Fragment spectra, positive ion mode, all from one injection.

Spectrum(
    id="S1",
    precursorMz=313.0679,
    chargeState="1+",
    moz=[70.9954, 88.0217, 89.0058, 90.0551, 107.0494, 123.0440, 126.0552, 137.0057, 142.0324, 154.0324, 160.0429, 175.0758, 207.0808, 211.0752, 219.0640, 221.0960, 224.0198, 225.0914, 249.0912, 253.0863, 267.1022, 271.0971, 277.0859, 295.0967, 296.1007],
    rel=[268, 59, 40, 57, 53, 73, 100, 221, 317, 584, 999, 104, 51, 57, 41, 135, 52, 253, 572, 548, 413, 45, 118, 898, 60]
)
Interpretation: By mass alone: 126.0552 C6H8NO2+, 123.0440 C7H7O2+, 107.0494 C7H7O+, 90.0551 C3H8NO2+. Retention time: 3.3 min.

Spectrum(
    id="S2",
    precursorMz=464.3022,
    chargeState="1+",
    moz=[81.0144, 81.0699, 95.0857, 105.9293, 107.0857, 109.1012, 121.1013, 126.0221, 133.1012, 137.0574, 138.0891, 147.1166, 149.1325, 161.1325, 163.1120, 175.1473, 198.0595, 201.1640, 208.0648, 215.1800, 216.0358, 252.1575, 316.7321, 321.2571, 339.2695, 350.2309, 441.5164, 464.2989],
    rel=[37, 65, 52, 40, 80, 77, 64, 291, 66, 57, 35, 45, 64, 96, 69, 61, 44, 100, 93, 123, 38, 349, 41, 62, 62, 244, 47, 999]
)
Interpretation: By mass alone: 163.1120 C11H15O+, 161.1325 C12H17+, 149.1325 C11H17+, 147.1166 C11H15+, 133.1012 C10H13+, 121.1013 C9H13+, 109.1012 C8H13+, 107.0857 C8H11+, 95.0857 C7H11+, 81.0699 C6H9+. Retention time: 4.6 min.

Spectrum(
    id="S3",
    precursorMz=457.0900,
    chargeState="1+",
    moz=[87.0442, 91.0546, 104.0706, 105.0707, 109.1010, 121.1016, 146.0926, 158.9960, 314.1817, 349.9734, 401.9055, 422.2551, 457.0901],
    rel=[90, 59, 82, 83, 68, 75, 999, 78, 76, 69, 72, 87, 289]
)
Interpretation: Ion formula C24H18NaO8+; adduct and structure open. This ion alone may not settle the call. Retention time: 3.8 min.

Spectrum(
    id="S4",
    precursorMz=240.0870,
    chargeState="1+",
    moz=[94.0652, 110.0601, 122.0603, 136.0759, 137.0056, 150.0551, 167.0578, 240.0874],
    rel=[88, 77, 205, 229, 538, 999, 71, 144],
    ann=["C6H8N+ (loss of C5H6O5)", "C6H8NO+ (loss of C5H6O4)", "C7H8NO+ (loss of C4H6O4)", "C8H10NO+ (loss of C3H4O4)", "", "C8H8NO2+ (loss of C3H6O3)", "", "C11H14NO5+ precursor"]
)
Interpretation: Ion C11H14NO5+, likely [M+H]+ of C11H13NO5; structure open. (p = 0.80). Retention time: 3.5 min.

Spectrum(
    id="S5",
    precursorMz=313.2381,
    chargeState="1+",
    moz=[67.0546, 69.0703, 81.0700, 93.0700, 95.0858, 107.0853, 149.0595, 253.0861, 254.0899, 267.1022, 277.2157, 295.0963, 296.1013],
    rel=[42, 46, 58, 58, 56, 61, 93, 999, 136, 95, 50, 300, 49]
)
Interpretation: Ion formula C18H33O4+; adduct and structure open. Some main peaks are unassigned, so the spectrum may be mixed. Retention time: 4.4 min.

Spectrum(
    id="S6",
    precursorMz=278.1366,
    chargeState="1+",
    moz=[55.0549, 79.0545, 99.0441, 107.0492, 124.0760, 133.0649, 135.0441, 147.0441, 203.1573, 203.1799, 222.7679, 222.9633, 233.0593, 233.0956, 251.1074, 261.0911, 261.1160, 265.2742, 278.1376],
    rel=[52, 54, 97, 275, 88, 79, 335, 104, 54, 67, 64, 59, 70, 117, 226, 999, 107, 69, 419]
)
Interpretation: By mass alone: 124.0760 C7H10NO+, 107.0492 C7H7O+, 99.0441 C5H7O2+, 79.0545 C6H7+. Retention time: 3.1 min.

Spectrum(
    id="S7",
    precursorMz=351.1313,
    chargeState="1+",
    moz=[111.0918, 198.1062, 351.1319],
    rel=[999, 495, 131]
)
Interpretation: By mass alone: 111.0918 C6H11N2+. Ranked ion formulas (unconfirmed): C16H23N4OS2+ (score 0.12, explains 75%). Retention time: 2.8 min.

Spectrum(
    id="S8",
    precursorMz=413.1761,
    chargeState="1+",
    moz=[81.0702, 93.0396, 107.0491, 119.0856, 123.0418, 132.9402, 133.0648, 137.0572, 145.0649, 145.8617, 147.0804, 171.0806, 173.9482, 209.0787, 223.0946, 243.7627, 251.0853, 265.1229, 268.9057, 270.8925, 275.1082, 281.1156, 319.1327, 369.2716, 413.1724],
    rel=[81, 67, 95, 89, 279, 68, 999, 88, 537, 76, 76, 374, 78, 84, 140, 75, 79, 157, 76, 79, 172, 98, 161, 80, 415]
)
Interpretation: By mass alone: 119.0856 C9H11+, 107.0491 C7H7O+, 81.0702 C6H9+. Retention time: 4.1 min.

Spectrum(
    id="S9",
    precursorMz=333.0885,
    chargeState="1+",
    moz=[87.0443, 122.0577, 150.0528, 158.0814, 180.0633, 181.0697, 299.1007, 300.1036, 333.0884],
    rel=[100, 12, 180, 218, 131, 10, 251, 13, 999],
    ann=["C4H7O2+", "C5H9NNaO+", "C6H9NNaO2+ (loss of C8H9NO2S)", "C7H12NO3+ (loss of C7H6NNaOS)", "C7H11NNaO3+ (loss of C7H7NOS)", "", "C14H16N2NaO4+ (loss of H2S)", "", "C14H18N2NaO4S+ precursor"]
)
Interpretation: Tentative composition C14H18N2NaO4S+. (p = 0.68). Retention time: 3.1 min.

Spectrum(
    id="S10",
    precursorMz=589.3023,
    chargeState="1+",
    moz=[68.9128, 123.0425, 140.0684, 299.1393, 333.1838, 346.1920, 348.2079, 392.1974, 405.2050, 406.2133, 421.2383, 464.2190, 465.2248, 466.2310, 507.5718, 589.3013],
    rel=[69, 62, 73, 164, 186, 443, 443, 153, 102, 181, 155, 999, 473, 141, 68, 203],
    ann=["", "", "", "C17H19N2O3+", "C21H23N3O+•", "C22H24N3O+", "C22H26N3O+", "C23H26N3O3+ (loss of C10H15NO3)", "C24H27N3O3+•", "C24H28N3O3+ (loss of C9H13NO3)", "", "C26H30N3O5+ (loss of C7H11NO)", "", "", "", "C33H41N4O6+ precursor"]
)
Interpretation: Ion C33H41N4O6+, likely [M+H]+ of C33H40N4O6; structure open. (p = 0.83). Retention time: 4.3 min.
Possible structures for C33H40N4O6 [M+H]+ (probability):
- CC=C1C(=CC2=NC(=Cc3[nH]c(CC4NC(=O)C(CC)=C4C)c(C)c3CCC(=O)O)C(CCC(=O)O)=C2C)NC(=O)C1C (in silico): 0.10
- none of these: 0.90

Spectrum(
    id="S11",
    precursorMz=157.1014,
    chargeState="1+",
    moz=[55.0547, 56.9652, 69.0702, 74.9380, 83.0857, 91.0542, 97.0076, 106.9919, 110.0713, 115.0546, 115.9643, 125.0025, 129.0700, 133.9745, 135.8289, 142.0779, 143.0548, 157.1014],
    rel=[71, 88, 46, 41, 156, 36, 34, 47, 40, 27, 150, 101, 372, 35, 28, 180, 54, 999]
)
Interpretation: Ion formula C12H13+; adduct and structure open. A better scan would help confirm this. Retention time: 4.0 min.

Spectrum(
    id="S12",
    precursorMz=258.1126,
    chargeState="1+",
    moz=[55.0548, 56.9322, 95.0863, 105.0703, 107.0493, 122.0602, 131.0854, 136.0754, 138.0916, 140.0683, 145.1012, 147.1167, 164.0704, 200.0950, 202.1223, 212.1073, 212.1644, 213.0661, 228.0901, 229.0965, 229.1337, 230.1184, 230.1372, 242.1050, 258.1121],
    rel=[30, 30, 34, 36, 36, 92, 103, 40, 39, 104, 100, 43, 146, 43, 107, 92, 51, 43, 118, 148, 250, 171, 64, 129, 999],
    ann=["C4H7+", "", "C7H11+ (loss of C8H5NO3)", "C8H9+ (loss of C7H7NO3)", "C7H7O+ (loss of C8H9NO2)", "C7H8NO+ (loss of C8H8O2)", "C10H11+ (loss of C5H5NO3)", "C8H10NO+ (loss of C7H6O2)", "C8H12NO+ (loss of C7H4O2)", "", "C11H13+ (loss of C4H3NO3)", "", "C9H10NO2+ (loss of C6H6O)", "", "C13H16NO+ (loss of C2O2)", "C14H14NO+ (loss of CH2O2)", "", "", "", "", "", "C14H16NO2+ (loss of CO)", "", "", "C15H16NO3+ precursor"]
)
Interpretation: Tentative composition C15H16NO3+. (p = 0.78). Retention time: 3.8 min.
Possible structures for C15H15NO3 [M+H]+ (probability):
- 3-(3-formyl-2,5-dimethylpyrrol-1-yl)-4-methylbenzoic acid, Cc1ccc(C(=O)O)cc1-n1c(C)cc(C=O)c1C: 0.13
- COc1cc2c3c(c1)C(C)=CC(C)(C)N3C(=O)C2=O: 0.05
- none of these: 0.82

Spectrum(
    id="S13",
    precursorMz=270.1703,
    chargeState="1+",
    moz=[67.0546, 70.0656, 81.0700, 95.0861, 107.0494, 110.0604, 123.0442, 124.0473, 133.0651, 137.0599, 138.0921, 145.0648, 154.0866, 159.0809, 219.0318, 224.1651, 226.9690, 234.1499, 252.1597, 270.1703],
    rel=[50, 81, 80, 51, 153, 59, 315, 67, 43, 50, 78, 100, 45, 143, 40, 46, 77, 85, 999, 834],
    ann=["C5H7+", "C4H8N+", "C6H9+ (loss of C8H15NO4)", "C7H11+ (loss of C7H13NO4)", "C7H7O+ (loss of C7H17NO3)", "C6H8NO+ (loss of C8H16O3)", "C7H7O2+ (loss of C7H17NO2)", "", "C9H9O+ (loss of C5H15NO3)", "C8H9O2+ (loss of C6H15NO2)", "C8H12NO+ (loss of C6H12O3)", "C10H9O+ (loss of C4H15NO3)", "C8H12NO2+ (loss of C6H12O2)", "C11H11O+ (loss of C3H13NO3)", "", "C13H22NO2+ (loss of CH2O2)", "", "C14H20NO2+ (loss of 2 H2O)", "C14H22NO3+ (loss of H2O)", "C14H24NO4+ precursor"]
)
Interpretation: Ion C14H24NO4+, likely [M+H]+ of C14H23NO4; structure open. (p = 0.84). Retention time: 3.1 min.

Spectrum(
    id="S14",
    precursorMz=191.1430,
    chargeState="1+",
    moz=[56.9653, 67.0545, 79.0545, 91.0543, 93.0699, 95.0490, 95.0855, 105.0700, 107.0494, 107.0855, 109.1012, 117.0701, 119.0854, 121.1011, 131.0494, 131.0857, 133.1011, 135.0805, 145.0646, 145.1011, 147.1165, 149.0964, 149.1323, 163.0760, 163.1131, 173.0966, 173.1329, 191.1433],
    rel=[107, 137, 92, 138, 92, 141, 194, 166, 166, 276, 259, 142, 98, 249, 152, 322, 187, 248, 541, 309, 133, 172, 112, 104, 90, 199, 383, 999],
    ann=["", "C5H7+ (loss of C8H12O)", "C6H7+ (loss of C7H12O)", "C7H7+ (loss of C6H12O)", "C7H9+ (loss of C6H10O)", "C6H7O+ (loss of C7H12)", "C7H11+ (loss of C6H8O)", "C8H9+ (loss of C5H10O)", "C7H7O+ (loss of C6H12)", "C8H11+ (loss of C5H8O)", "C8H13+ (loss of C5H6O)", "C9H9+ (loss of C4H10O)", "C9H11+ (loss of C4H8O)", "C9H13+ (loss of C4H6O)", "", "C10H11+ (loss of C3H8O)", "C10H13+ (loss of C3H6O)", "C9H11O+ (loss of C4H8)", "", "C11H13+ (loss of C2H6O)", "C11H15+ (loss of C2H4O)", "C10H13O+ (loss of C3H6)", "C11H17+ (loss of C2H2O)", "", "", "", "C13H17+ (loss of H2O)", "C13H19O+ precursor"]
)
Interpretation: Ion formula C13H19O+; adduct and structure open. (p = 1.00). Retention time: 3.7 min.

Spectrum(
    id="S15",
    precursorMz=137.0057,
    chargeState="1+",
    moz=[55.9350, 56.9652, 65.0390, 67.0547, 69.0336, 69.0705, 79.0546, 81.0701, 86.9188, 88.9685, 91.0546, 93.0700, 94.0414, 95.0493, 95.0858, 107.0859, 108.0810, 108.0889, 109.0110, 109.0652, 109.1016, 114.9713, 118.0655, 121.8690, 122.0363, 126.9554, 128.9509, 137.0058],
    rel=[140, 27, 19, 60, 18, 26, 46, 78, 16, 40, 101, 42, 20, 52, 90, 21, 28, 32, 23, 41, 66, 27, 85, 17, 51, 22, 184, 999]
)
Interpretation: Losses from the precursor: CO to 109.0110. By mass alone: 65.0390 C5H5+. Retention time: 3.1 min.

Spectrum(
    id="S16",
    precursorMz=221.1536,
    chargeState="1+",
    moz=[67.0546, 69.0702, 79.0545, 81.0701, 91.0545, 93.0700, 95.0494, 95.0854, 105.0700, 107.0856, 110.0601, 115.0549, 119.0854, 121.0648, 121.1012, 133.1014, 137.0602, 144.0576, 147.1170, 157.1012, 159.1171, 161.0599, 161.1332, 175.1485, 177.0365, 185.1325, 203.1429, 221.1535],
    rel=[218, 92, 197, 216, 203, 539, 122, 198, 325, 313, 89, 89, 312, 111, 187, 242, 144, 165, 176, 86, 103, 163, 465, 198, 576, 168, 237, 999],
    ann=["C5H7+ (loss of C9H14O2)", "C5H9+ (loss of C9H12O2)", "C6H7+ (loss of C8H14O2)", "C6H9+ (loss of C8H12O2)", "C7H7+ (loss of C7H14O2)", "C7H9+ (loss of C7H12O2)", "C6H7O+ (loss of C8H14O)", "C7H11+ (loss of C7H10O2)", "C8H9+ (loss of C6H12O2)", "C8H11+ (loss of C6H10O2)", "", "C9H7+ (loss of C5H14O2)", "C9H11+ (loss of C5H10O2)", "C8H9O+ (loss of C6H12O)", "C9H13+ (loss of C5H8O2)", "C10H13+ (loss of C4H8O2)", "C8H9O2+ (loss of C6H12)", "", "C11H15+ (loss of C3H6O2)", "C12H13+ (loss of C2H8O2)", "C12H15+ (loss of C2H6O2)", "", "C12H17+ (loss of C2H4O2)", "C13H19+ (loss of CH2O2)", "", "C14H17+ (loss of 2 H2O)", "C14H19O+ (loss of H2O)", "C14H21O2+ precursor"]
)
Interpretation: Ion formula C14H21O2+; adduct and structure open. (p = 1.00). Retention time: 3.5 min.

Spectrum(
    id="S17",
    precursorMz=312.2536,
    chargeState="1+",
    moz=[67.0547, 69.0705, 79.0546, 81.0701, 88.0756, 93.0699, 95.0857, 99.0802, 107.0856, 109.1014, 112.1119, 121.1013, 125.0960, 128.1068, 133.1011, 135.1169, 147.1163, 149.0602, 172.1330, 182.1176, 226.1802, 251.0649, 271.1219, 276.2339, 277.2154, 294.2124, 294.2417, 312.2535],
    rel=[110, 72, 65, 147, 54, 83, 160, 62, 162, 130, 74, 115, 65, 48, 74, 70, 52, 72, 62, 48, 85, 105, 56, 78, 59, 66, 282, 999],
    ann=["C5H7+", "C5H9+", "C6H7+", "C6H9+", "", "C7H9+", "C7H11+", "C6H11O+", "C8H11+", "C8H13+", "", "C9H13+ (loss of C9H21NO3)", "C8H13O+ (loss of C10H21NO2)", "", "C10H13+ (loss of C8H21NO3)", "C10H15+ (loss of C8H19NO3)", "C11H15+ (loss of C7H19NO3)", "C9H9O2+ (loss of C9H25NO)", "C9H18NO2+ (loss of C9H16O)", "C10H16NO2+ (loss of C8H18O)", "C13H24NO2+ (loss of C5H10O)", "", "", "", "", "", "", "C18H34NO3+ precursor"]
)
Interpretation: Ion formula C18H34NO3+; adduct and structure open. (p = 0.99). Retention time: 4.2 min.

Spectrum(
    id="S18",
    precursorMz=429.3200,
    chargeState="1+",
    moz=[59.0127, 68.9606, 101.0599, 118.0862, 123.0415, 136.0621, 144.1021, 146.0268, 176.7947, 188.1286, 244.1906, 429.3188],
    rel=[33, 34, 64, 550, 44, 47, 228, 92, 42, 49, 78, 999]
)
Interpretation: By mass alone: 144.1021 C7H14NO2+, 136.0621 C5H6N5+, 118.0862 C5H12NO2+, 101.0599 C5H9O2+, 59.0127 C2H3O2+. Retention time: 4.2 min.

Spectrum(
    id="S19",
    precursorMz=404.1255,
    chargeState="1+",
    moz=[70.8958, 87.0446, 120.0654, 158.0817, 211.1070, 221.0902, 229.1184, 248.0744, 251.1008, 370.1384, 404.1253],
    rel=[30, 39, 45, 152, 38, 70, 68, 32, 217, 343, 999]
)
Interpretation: Losses from the precursor: H2S to 370.1384. By mass alone: 158.0817 C7H12NO3+, 120.0654 C4H10NO3+, 87.0446 C4H7O2+. Ranked ion formulas (unconfirmed): C17H23N3NaO5S+ (score 0.13, explains 87%). Retention time: 2.9 min.

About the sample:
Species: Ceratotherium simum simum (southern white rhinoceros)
Mass spectrometer: Q Exactive
Study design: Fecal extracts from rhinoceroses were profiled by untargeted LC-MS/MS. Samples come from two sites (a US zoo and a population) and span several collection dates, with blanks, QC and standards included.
Run details: health: healthy; extract: methanol-water (1:1); setting: zoo; sex: female; latitude and longitude as deposited: 32.88 N, 117.23 W; method: C18 reverse phase, positive ESI, Q Exactive; material: feces
Study: SD Zoo - Rhino fecal samples 2019
Keywords: Rhino, fecal
